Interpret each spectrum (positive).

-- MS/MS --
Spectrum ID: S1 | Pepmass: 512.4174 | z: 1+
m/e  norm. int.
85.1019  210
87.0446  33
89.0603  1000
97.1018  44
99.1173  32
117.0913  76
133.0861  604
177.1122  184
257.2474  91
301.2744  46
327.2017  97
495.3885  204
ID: Likely Dodecylheptaglycol, CCCCCCCCCCCCOCCOCCOCCOCCOCCOCCOCCO or a close isomer (C26H54O8, [M+NH4]+). Class: Organooxygen compounds. Retention 590 s.
Peaks:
  m/z 327.2017 C14H31O8+
  m/z 257.2474 C16H33O2+
  m/z 177.1122 C8H17O4+
  m/z 133.0861 C6H13O3+
  m/z 117.0913 C6H13O2+
  m/z 97.1018 C7H13+
  m/z 89.0603 C4H9O2+
  m/z 85.1019 C6H13+
Possible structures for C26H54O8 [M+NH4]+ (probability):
  70% Dodecylheptaglycol, CCCCCCCCCCCCOCCOCCOCCOCCOCCOCCOCCO
  30% none of these

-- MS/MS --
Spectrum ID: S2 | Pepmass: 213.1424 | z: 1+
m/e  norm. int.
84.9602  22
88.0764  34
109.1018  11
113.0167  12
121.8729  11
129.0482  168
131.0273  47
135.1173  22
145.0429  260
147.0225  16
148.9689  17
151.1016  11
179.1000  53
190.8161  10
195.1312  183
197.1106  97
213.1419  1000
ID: Mass differences fit H2O to 195.1312. Retention 590 s.

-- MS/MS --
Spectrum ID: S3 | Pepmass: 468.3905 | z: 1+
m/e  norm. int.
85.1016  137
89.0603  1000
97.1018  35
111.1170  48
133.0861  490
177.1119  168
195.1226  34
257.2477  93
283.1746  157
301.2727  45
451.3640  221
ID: Ion C24H54NO7+, likely [M+NH4]+ of C24H50O7; structure open. Class: Organooxygen compounds. Retention 591 s.
Peaks:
  m/z 451.3640 C24H51O7+ loss of NH3
  m/z 257.2477 C16H33O2+
  m/z 111.1170 C8H15+
  m/z 85.1016 C6H13+
Possible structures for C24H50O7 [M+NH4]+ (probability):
  38% Hexaethylene glycol monododecyl ether, CCCCCCCCCCCCOCCOCCOCCOCCOCCOCCO
  5% CCCCCCCCCCC(C)OCCOCCOCCOCCOCCOCCO (in silico)
  57% none of these

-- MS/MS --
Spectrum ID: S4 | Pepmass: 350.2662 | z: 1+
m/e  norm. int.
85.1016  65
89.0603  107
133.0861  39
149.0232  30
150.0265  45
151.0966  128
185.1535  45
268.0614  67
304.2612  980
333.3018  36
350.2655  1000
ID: Mass differences fit CH2O2 to 304.2612. Retention 592 s.

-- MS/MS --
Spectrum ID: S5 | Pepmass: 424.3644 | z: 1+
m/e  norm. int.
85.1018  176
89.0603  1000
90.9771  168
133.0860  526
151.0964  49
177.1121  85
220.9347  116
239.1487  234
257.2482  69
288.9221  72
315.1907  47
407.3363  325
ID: Likely Laureth-5, CCCCCCCCCCCCOCCOCCOCCOCCOCCO or a close isomer (C22H46O6, [M+NH4]+). Class: Organooxygen compounds. Retention 592 s.
Peaks:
  m/z 239.1487 C10H23O6+
  m/z 151.0964 C6H15O4+
  m/z 85.1018 C6H13+
Possible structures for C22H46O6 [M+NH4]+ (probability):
  81% Laureth-5, CCCCCCCCCCCCOCCOCCOCCOCCOCCO
  19% none of these

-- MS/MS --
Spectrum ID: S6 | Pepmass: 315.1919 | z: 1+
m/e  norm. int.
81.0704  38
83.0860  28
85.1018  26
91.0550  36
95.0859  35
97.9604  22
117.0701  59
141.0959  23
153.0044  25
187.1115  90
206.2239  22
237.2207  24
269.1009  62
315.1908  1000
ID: Unknown. Retention 594 s.

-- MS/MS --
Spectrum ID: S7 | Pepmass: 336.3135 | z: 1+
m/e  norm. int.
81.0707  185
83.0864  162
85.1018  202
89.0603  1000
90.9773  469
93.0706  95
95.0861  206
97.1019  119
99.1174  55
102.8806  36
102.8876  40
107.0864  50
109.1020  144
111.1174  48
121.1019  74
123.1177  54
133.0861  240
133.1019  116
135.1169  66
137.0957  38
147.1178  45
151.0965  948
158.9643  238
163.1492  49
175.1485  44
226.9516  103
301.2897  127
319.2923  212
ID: Not annotated. Retention 594 s.

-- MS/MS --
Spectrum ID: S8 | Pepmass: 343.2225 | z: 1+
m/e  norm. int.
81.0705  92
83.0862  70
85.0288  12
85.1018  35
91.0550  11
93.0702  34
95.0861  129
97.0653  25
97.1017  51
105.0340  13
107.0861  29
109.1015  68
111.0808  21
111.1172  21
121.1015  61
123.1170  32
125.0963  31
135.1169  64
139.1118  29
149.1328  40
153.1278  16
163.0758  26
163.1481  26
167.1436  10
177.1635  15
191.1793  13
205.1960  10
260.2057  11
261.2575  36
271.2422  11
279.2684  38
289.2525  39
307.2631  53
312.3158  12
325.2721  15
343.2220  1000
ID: Tentative formulas, best first: C17H31N2O5+ 0.37. Retention 595 s.

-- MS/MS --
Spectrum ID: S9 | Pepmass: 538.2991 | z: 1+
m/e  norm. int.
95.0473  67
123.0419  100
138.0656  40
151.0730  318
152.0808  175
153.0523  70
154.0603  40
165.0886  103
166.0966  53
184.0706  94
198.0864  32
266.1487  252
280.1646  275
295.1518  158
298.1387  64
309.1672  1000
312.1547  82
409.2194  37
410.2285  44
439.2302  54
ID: Tentative formulas, best first: C26H45NNaO9+ 0.24. Retention 596 s.

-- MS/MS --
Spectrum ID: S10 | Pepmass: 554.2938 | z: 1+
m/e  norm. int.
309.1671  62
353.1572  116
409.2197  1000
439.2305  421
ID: Tentative formulas, best first: C32H44NO5S+ 0.32. Retention 596 s.

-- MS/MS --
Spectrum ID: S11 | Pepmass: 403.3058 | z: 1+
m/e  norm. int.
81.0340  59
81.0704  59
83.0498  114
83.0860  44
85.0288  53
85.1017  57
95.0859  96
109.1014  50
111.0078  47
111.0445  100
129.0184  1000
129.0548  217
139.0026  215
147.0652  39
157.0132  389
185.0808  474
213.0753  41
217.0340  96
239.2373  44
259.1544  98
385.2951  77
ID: Tentative composition C22H43O6+. A better scan would help confirm this. Retention 597 s.
Peaks:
  m/z 385.2951 C22H41O5+ loss of H2O
  m/z 259.1544 C13H23O5+
  m/z 239.2373 C16H31O+
  m/z 185.0808 C9H13O4+
  m/z 129.0548 C6H9O3+
  m/z 129.0184 C5H5O4+
  m/z 111.0445 C6H7O2+
  m/z 111.0078 C5H3O3+
  m/z 109.1014 C8H13+
  m/z 95.0859 C7H11+
  m/z 85.1017 C6H13+
  m/z 85.0288 C4H5O2+
  m/z 83.0860 C6H11+
  m/z 83.0498 C5H7O+
  m/z 81.0704 C6H9+
  m/z 81.0340 C5H5O+
Possible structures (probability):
  20% Span 40, CCCCCCCCCCCCCCCC(=O)OCC(O)C1OCC(O)C1O as [M+H]+
  13% CCCCCCCCCCCCCCCC(=O)OC(CO)C(O)C(O)C(O)CO as [M+H-H2O]+
  13% CCCCCCCCCCCCCCCC(=O)OC(C(O)CO)C(O)C(O)CO as [M+H-H2O]+
  7% 2,3,4,5,6-pentahydroxyhexyl hexadecanoate, CCCCCCCCCCCCCCCC(=O)OCC(O)C(O)C(O)C(O)CO as [M+H-H2O]+
  47% none of these

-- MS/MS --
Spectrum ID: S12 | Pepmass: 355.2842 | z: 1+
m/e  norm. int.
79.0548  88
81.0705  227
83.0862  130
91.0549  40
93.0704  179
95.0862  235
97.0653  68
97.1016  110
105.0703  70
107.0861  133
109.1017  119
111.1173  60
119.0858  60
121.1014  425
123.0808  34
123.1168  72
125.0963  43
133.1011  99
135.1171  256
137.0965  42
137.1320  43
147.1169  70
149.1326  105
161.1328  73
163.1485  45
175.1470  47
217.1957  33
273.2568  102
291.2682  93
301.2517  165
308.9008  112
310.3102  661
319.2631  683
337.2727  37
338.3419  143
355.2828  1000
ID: Mass differences fit 2 H2O to 319.2631, CH2O2 + H2O to 291.2682. Retention 598 s.

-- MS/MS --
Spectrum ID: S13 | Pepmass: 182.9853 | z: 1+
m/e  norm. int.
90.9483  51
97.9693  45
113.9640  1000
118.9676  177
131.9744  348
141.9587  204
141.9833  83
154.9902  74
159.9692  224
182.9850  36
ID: Reads as inorganic or metal-containing ion. Retention 598 s.

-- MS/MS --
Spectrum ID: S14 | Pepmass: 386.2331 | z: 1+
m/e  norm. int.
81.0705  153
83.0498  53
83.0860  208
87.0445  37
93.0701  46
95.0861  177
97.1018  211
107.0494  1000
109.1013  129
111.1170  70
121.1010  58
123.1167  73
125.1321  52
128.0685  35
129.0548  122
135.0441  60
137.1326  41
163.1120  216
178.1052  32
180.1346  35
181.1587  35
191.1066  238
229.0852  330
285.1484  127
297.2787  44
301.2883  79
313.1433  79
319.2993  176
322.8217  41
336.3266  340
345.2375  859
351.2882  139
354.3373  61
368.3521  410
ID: Ion C23H32NO4+, likely [M+NH4]+ of C23H28O4; structure open. Retention 600 s.
Peaks:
  m/z 313.1433 C19H21O4+ loss of C4H11N
  m/z 285.1484 C18H21O3+
  m/z 191.1066 C12H15O2+
  m/z 163.1120 C11H15O+
  m/z 137.1326 C10H17+
  m/z 135.0441 C8H7O2+
  m/z 129.0548 C6H9O3+
  m/z 125.1321 C9H17+
  m/z 123.1167 C9H15+
  m/z 121.1010 C9H13+
  m/z 111.1170 C8H15+
  m/z 109.1013 C8H13+
  m/z 107.0494 C7H7O+
  m/z 97.1018 C7H13+
  m/z 95.0861 C7H11+
  m/z 93.0701 C7H9+
  m/z 83.0860 C6H11+
  m/z 83.0498 C5H7O+
  m/z 81.0705 C6H9+

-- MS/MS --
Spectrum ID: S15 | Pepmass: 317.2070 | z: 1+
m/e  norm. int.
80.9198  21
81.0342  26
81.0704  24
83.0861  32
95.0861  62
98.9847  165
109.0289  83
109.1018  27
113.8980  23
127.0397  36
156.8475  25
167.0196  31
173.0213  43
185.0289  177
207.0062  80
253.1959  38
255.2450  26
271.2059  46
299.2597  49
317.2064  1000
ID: Tentative composition C15H29N2O5+. The call may need more than this one scan. Retention 603 s.

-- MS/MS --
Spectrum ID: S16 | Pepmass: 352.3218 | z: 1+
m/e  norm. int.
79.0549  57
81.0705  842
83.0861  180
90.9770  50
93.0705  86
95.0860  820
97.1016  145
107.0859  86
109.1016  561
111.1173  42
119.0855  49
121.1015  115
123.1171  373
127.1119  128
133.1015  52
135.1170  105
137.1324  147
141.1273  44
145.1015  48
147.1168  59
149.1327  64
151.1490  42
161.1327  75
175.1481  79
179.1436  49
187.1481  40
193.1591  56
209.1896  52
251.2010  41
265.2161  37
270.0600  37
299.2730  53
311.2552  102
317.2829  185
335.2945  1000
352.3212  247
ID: A weak lead: FA 22:3, C22H38O2, [M+NH4]+. Retention 604 s.
Peaks:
  m/z 352.3212 C22H42NO2+ (precursor)
  m/z 335.2945 C22H39O2+ loss of NH3
  m/z 251.2010 C16H27O2+
  m/z 209.1896 C14H25O+
  m/z 193.1591 C13H21O+
  m/z 187.1481 C14H19+
  m/z 179.1436 C12H19O+
  m/z 175.1481 C13H19+
  m/z 161.1327 C12H17+
  m/z 151.1490 C11H19+
  m/z 149.1327 C11H17+
  m/z 147.1168 C11H15+
  m/z 145.1015 C11H13+
  m/z 141.1273 C9H17O+
  m/z 137.1324 C10H17+
  m/z 135.1170 C10H15+
  m/z 133.1015 C10H13+
  m/z 127.1119 C8H15O+
  m/z 123.1171 C9H15+
  m/z 121.1015 C9H13+
  m/z 119.0855 C9H11+
  m/z 111.1173 C8H15+
  m/z 109.1016 C8H13+
  m/z 107.0859 C8H11+
  m/z 97.1016 C7H13+
  m/z 95.0860 C7H11+
  m/z 93.0705 C7H9+
  m/z 83.0861 C6H11+
  m/z 81.0705 C6H9+
  m/z 79.0549 C6H7+

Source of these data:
Species: Mus musculus
Instrument: Q Exactive
Study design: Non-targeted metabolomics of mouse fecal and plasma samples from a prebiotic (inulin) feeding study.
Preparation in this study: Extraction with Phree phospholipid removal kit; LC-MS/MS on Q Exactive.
Treatment: inulin prebiotic
Extract: Phree phospholipid removal kit
Material: plasma
Dataset: Plasma and Fecal Samples
